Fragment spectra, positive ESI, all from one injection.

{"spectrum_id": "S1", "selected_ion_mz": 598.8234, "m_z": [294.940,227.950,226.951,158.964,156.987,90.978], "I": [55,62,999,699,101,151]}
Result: Reads as inorganic or metal-containing ion. Estimated probability 0.80. RT 11.8 min.

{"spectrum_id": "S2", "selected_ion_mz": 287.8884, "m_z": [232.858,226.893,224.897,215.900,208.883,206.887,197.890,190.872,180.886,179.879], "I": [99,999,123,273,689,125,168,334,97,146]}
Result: Reads as inorganic or metal-containing ion. Estimated probability 0.80. RT 12.5 min.

{"spectrum_id": "S3", "selected_ion_mz": 359.2948, "m_z": [359.295,163.148,149.133,135.117,133.102,121.101,109.101,107.086,95.087,93.071], "I": [309,289,829,999,365,627,572,506,459,302], "label": ["precursor","C12H19+ (C12H20O2 lost)","C11H17+","C10H15+","C10H13+","C9H13+","C8H13+","C8H11+","C7H11+",""]}
Result: Tentatively Lithocholic acid, CC(CCC(=O)O)C1CCC2C3CCC4CC(O)CCC4(C)C3CCC12C (C24H40O3, [M+H-H2O]+). Class: Steroids and steroid derivatives. Estimated probability 0.60. RT 6.9 min.
Ranked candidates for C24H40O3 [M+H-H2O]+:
  Lithocholic acid, CC(CCC(=O)O)C1CCC2C3CCC4CC(O)CCC4(C)C3CCC12C (60%)
  CC(CCC(=O)O)C1CCC2C3CCC4CCCC(O)C4(C)C3CCC12C (4%)
  7alpha-Hydroxy-5beta-cholan-24-oic Acid, CC(CCC(=O)O)C1CCC2C3C(O)CC4CCCCC4(C)C3CCC12C (3%)
  something else (33%)

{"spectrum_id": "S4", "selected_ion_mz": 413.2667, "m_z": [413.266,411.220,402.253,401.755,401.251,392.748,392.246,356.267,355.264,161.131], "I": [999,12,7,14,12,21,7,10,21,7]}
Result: Best ion formula, uncertain: C24H38NaO4+. A better scan would help confirm this. RT 5.6 min.

{"spectrum_id": "S5", "selected_ion_mz": 319.1646, "m_z": [269.068,195.084,194.081,176.071,166.086,149.080,148.075,135.067,134.061,106.065], "I": [68,84,678,113,602,140,999,110,211,122], "label": ["","","C10H12NO3+ (C7H11NO lost)","C10H10NO2+ (C7H13NO2 lost)","C9H12NO2+ (C8H11NO2 lost)","","C9H10NO+ (C8H13NO3 lost)","C8H9NO+•","C8H8NO+ (C9H15NO3 lost)","C7H8N+"]}
Result: Likely formula C17H22N2O4 ([M+H]+, ion C17H23N2O4+). Estimated probability 0.88. RT 3.9 min.

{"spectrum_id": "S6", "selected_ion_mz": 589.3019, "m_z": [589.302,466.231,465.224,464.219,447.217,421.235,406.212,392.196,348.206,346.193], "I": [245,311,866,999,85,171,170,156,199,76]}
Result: Likely formula C33H40N4O6 ([M+H]+, ion C33H41N4O6+). RT 4.6 min.

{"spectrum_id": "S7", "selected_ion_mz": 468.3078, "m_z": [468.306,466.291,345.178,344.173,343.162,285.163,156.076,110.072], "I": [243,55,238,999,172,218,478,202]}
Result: The ion is C24H42N3O6+. A better scan would help confirm this. Much of the strong signal is not assigned to this ion. RT 3.9 min.

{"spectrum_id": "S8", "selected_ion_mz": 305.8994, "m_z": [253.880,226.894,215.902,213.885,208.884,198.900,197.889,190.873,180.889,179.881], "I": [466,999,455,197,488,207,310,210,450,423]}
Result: Reads as inorganic or metal-containing ion. Estimated probability 0.80. RT 12.4 min.

{"spectrum_id": "S9", "selected_ion_mz": 338.3423, "m_z": [338.342,149.132,135.117,125.096,121.102,109.101,107.086,97.102,95.087,83.087], "I": [999,700,826,604,864,628,554,914,730,976], "label": ["precursor","C11H17+ (C11H27NO lost)","C10H15+","C8H13O+","C9H13+","C8H13+","C8H11+","C7H13+","",""]}
Result: The ion is C22H44NO+. Estimated probability 1.00. RT 9.2 min.

{"spectrum_id": "S10", "selected_ion_mz": 484.3025, "m_z": [484.301,440.310,439.301,438.296,211.134,193.121,175.113,157.098,156.077,110.071], "I": [999,53,34,173,58,51,29,23,418,265], "label": ["precursor","","","C23H40N3O5+ (CH2O2 lost)","C12H19O3+","C10H15N3O+•","C12H15O+","C7H13N2O2+","C6H10N3O2+","C5H8N3+"]}
Result: Likely formula C24H41N3O7 ([M+H]+, ion C24H42N3O7+). Class: Carboxylic acids and derivatives. A better scan would help confirm this. Estimated probability 0.76. RT 3.9 min.

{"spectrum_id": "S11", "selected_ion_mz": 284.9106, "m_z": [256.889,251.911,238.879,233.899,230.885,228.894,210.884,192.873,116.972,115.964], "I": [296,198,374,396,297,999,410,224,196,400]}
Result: Reads as inorganic or metal-containing ion. Estimated probability 0.80. RT 11.0 min.

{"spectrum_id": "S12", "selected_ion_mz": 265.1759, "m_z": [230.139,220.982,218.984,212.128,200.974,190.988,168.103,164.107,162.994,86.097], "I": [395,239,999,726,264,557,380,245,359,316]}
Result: Best ion formula, uncertain: C11H25N2O5+. Much of the strong signal is not assigned to this ion. RT 0.2 min.

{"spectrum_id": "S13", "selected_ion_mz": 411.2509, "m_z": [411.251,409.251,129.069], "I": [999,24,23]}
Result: Best ion formula, uncertain: C24H36NaO4+. A better scan would help confirm this. RT 5.7 min.

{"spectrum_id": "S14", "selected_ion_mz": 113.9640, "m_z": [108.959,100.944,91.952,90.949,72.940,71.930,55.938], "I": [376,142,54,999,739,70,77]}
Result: Probably not a sample metabolite as such: iron adduct ion, FeC2H4NO+. Estimated probability 0.97. RT 12.3 min.

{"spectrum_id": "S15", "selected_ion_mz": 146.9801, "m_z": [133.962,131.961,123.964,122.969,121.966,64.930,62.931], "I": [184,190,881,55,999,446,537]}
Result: Reads as inorganic or metal-containing ion. Estimated probability 0.80. RT 12.2 min.

{"spectrum_id": "S16", "selected_ion_mz": 323.1611, "m_z": [182.082,165.072,164.070,138.095,137.077,136.075,124.075,96.083], "I": [124,80,999,37,46,385,264,54], "label": ["C9H12NO3+ (C7H11NO2 lost)","","C9H10NO2+ (C7H13NO3 lost)","","","C8H10NO+ (C8H13NO4 lost)","C7H10NO+ (C9H13NO4 lost)",""]}
Result: Best ion formula, uncertain: C16H23N2O5+. Estimated probability 0.51. RT 3.2 min.

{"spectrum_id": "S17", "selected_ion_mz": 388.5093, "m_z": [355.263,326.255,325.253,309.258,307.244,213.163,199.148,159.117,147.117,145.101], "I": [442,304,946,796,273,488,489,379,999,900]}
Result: Low-mass fragments fit 159.117 C12H15+, 147.117 C11H15+, 145.101 C11H13+. Formula: undetermined. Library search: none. RT 5.7 min.

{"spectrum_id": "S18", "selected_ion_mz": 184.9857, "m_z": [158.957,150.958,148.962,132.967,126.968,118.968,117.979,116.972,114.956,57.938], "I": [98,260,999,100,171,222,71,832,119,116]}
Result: Reads as inorganic or metal-containing ion. Estimated probability 0.80. RT 12.2 min.

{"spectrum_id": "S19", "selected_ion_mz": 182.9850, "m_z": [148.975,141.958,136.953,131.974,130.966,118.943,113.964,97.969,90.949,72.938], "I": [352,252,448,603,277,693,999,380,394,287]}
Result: Reads as inorganic or metal-containing ion. Estimated probability 0.80. RT 12.5 min.

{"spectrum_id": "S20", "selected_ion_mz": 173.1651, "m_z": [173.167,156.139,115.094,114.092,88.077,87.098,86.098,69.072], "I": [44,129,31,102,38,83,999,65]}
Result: Best ion formula, uncertain: C9H21N2O+. This spectrum alone may not be enough to confirm it. Much of the strong signal is not assigned to this ion. RT 0.5 min.

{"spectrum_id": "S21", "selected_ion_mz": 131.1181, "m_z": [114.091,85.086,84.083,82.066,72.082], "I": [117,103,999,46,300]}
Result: Best ion formula, uncertain: C6H15N2O+. This spectrum alone may not be enough to confirm it. Much of the strong signal is not assigned to this ion. RT 0.3 min.

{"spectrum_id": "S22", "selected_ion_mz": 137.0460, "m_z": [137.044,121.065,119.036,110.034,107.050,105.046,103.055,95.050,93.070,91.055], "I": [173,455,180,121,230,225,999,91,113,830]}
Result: The ion is C5H5N4O+. Much of the strong signal is not assigned to this ion. RT 0.3 min.

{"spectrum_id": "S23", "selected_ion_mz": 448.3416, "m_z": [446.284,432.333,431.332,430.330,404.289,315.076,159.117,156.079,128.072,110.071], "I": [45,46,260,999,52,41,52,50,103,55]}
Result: The ion is C27H46NO4+. A better scan would help confirm this. RT 4.2 min.

{"spectrum_id": "S24", "selected_ion_mz": 192.0656, "m_z": [147.066,146.061,135.045,132.044,128.049,118.065,107.050,84.082], "I": [90,999,121,266,513,98,36,33], "label": ["","C9H8NO+ (CH2O2 lost)","C8H7O2+ (C2H3NO lost)","C8H6NO+ (*C1C(O)=Nc2ccccc21)","C9H6N+ (CH2O2 + H2O lost)","C8H8N+ (C2H2O3 lost)","",""]}
Result: [M+H]+ of C10H9NO3, probably (2-oxo-2,3-dihydro-1H-indol-3-yl)acetic acid, O=C(O)CC1C(O)=Nc2ccccc21. Estimated probability 0.87. RT 2.6 min.
Ranked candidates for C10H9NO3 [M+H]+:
  (2-oxo-2,3-dihydro-1H-indol-3-yl)acetic acid, O=C(O)CC1C(O)=Nc2ccccc21 (87%)
  something else (13%)

{"spectrum_id": "S25", "selected_ion_mz": 311.0811, "m_z": [311.081,245.104,218.023,173.059,156.077,156.011,155.068,154.061,108.045,92.051], "I": [153,95,68,80,999,318,68,113,368,97], "label": ["precursor","C12H13N4O2+ (H2O2S lost)","C6H8N3O4S+ (*S(=O)(=O)Nc1cc(OC)nc(OC)n1)","","C6H10N3O2+ (*Nc1cc(OC)nc(OC)n1)","C6H6NO2S+ (*S(=O)(=O)c1ccc(N)cc1)","","C6H8N3O2+ (*Nc1cc(OC)nc(OC)n1)","C6H6NO+",""]}
Result: [M+H]+ of C12H14N4O4S, probably Sulfadimethoxine, COc1cc(NS(=O)(=O)c2ccc(N)cc2)nc(OC)n1. Class: Benzene and substituted derivatives. Estimated probability 0.79. RT 3.9 min.
Ranked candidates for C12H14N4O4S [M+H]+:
  Sulfadimethoxine, COc1cc(NS(=O)(=O)c2ccc(N)cc2)nc(OC)n1 (79%)
  sulphamoprine, COc1cc(OC)nc(NS(=O)(=O)c2ccc(N)cc2)n1 (9%)
  Sulfadoxine, COc1ncnc(NS(=O)(=O)c2ccc(N)cc2)c1OC (5%)
  something else (7%)

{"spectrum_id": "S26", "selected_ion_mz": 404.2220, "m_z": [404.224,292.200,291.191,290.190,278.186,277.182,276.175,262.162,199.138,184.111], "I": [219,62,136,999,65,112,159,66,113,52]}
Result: Formula candidates: C18H34N3O5S+ (77% of fragment height). The first would be C18H33N3O5S as [M+H]+. If C18H34N3O5S+: fragment formulas: 290.190 C13H28N3O2S+, 278.186 C15H24N3O2+, 276.175 C12H26N3O2S+, 262.162 C16H24NS+. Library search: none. RT 4.3 min.

{"spectrum_id": "S27", "selected_ion_mz": 442.2705, "m_z": [442.271,425.243,294.217,277.191,276.208,220.132,207.121,206.117,205.134,107.050], "I": [268,85,93,154,98,83,116,999,189,128], "label": ["precursor","C25H33N2O4+ (NH3 lost)","","C16H25N2O2+ (C9H11NO2 lost)","C16H26N3O+ (C9H10O3 lost)","","","C12H16NO2+","C12H17N2O+","C7H7O+"]}
Result: Likely formula C25H35N3O4 ([M+H]+, ion C25H36N3O4+). Class: Phenols. Estimated probability 0.88. RT 3.1 min.
Ranked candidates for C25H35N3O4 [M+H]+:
  NCCCCN(CCCNC(=O)CCc1ccc(O)cc1)C(=O)CCc1ccc(O)cc1 (in silico) (11%)
  O=C(CCc1ccc(O)cc1)NCCCCNCCCNC(=O)CCc1ccc(O)cc1 (in silico) (5%)
  something else (84%)

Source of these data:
Sample origin: Homo sapiens
Acquired on: impact
Material: feces
Treatment: surgery (ileocolonic resection or colectomy)
Clinical group: ulcerative colitis
Project: SEED Grants - IBD Fecal
Repository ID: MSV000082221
